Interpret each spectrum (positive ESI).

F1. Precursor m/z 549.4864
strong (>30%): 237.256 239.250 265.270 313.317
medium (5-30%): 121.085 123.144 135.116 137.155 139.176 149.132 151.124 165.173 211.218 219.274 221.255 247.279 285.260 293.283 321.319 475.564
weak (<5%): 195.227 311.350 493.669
Peaks explained: 293.283 C20H37O+, 149.132 C11H17+. Best ion formula, uncertain: C35H65O4+. Elutes at 27.7 min.

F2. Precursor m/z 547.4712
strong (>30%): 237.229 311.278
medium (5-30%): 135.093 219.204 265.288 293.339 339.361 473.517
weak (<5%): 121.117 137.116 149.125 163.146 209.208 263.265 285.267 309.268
Best ion formula, uncertain: C35H63O4+. A better scan would help confirm this. Much of the strong signal is not assigned to this ion. Elutes at 27.3 min.

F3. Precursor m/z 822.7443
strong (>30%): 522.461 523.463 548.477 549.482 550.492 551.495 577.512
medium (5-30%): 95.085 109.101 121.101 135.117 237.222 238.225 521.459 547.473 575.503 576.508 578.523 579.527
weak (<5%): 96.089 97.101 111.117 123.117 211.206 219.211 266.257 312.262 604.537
Best ion formula, uncertain: C51H98NO6+. What was isolated is the M+2 isotope of that ion. Elutes at 27.2 min.

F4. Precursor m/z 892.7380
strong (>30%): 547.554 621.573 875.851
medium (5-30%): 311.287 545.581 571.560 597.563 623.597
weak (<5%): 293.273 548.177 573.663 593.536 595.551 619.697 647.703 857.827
Best ion formula, uncertain: C57H98NO6+. Elutes at 26.6 min.

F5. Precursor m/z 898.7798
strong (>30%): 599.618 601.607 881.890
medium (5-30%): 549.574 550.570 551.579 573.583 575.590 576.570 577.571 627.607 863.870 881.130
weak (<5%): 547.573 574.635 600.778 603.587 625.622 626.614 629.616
Best ion formula, uncertain: C57H104NO6+. A better scan would help confirm this. Elutes at 27.3 min.

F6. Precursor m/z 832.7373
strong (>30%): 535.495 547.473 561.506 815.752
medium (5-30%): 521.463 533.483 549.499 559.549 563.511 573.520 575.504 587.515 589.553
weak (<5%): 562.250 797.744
Composition C52H98NO6+; not identified further. Elutes at 27.1 min.

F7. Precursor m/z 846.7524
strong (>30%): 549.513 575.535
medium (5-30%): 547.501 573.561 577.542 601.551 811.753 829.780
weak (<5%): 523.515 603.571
Best ion formula, uncertain: C53H100NO6+. A better scan would help confirm this. Elutes at 27.4 min.

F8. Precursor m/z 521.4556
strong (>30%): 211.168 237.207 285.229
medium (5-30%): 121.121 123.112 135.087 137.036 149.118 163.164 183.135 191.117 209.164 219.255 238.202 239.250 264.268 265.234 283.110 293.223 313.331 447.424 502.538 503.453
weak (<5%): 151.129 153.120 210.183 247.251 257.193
Composition C33H61O4+; not identified further. A better scan would help confirm this. Much of the strong signal is not assigned to this ion. Elutes at 26.7 min.

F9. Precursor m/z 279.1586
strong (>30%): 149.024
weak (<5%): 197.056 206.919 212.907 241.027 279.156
Likely formula C16H22O4 ([M+H]+, ion C16H23O4+). (p = 0.77). Elutes at 27.1 min.
Structure candidates for C16H22O4 [M+H]+, most likely first: 27% Dibutyl phthalate, CCCCOC(=O)c1ccccc1C(=O)OCCCC; 8% Diisobutyl phthalate, CC(C)COC(=O)c1ccccc1C(=O)OCC(C)C; 7% Octyl hydrogen phthalate, CCCCCCCCOC(=O)c1ccccc1C(=O)O; 3% 2-Methyl butyl propyl phthalate, CCCOC(=O)c1ccccc1C(=O)OCC(C)CC; 55% not listed

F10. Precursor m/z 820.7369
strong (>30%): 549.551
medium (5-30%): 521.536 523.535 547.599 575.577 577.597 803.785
Composition C51H98NO6+; not identified further. A better scan would help confirm this. Elutes at 27.3 min.

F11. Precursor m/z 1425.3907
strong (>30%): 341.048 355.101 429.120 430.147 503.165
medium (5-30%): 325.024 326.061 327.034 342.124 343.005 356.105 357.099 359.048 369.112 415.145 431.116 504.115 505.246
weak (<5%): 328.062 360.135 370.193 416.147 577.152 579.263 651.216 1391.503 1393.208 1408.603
Reads as siloxane background ion. A better scan would help confirm this. (p = 0.93). Elutes at 26.7 min.

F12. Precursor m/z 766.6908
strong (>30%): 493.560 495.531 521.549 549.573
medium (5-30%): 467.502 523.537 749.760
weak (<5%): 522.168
Best ion formula, uncertain: C47H92NO6+. A better scan would help confirm this. Elutes at 26.7 min.

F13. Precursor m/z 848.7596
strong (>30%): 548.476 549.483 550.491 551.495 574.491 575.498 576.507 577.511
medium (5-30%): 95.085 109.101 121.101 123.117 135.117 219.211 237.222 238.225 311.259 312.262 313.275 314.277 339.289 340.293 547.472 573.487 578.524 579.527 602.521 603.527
Best ion formula, uncertain: C53H100NO6+. What was isolated is the M+2 isotope of that ion. Elutes at 27.5 min.

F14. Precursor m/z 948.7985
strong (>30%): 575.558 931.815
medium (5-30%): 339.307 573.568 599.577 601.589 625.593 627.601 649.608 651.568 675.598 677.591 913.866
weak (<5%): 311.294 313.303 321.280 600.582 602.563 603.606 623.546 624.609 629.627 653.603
Fragments: 625.593 C43H77O2+, 599.577 C41H75O2+. Best ion formula, uncertain: C61H106NO6+. Elutes at 27.3 min.

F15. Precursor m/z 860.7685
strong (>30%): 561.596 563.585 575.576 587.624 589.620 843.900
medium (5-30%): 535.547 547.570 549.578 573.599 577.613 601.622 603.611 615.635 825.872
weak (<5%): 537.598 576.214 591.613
Fragment formulas: 575.576 C39H75O2+, 561.596 C39H77O+. Best ion formula, uncertain: C54H102NO6+. Elutes at 27.6 min.

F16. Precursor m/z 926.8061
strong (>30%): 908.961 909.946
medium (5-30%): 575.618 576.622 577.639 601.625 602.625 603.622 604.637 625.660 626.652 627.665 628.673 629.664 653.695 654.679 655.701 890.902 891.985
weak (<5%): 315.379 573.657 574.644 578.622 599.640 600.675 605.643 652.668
Best ion formula, uncertain: C59H106NO6+. What was isolated is the M+2 isotope of that ion. Elutes at 27.6 min.

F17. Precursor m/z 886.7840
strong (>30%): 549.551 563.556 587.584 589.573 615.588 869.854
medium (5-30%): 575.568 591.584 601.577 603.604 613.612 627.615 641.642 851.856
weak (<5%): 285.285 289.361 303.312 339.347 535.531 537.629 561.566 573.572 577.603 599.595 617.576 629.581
Best ion formula, uncertain: C56H104NO6+. Elutes at 27.7 min.

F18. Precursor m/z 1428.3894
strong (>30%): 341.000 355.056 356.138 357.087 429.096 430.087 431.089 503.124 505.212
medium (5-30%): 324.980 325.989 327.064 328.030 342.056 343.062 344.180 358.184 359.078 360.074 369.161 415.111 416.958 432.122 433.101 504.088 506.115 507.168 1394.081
Reads as siloxane background ion. A better scan would help confirm this. (p = 0.93). Elutes at 26.7 min.

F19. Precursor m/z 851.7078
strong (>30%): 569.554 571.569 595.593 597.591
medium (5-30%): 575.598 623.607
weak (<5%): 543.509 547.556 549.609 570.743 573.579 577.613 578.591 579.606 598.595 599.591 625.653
Composition C53H96NaO6+; not identified further. A better scan would help confirm this. Elutes at 27.4 min.

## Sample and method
Source: Homo sapiens
MS platform: LTQ Orbitrap Velos
Method: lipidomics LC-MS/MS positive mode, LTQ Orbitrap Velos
Treatment: Ebola virus infection
Material: hepatocarcinoma cell line cells
Extract: chloroform/methanol lipid phase (MPLEx)
Time: 8 h
Study: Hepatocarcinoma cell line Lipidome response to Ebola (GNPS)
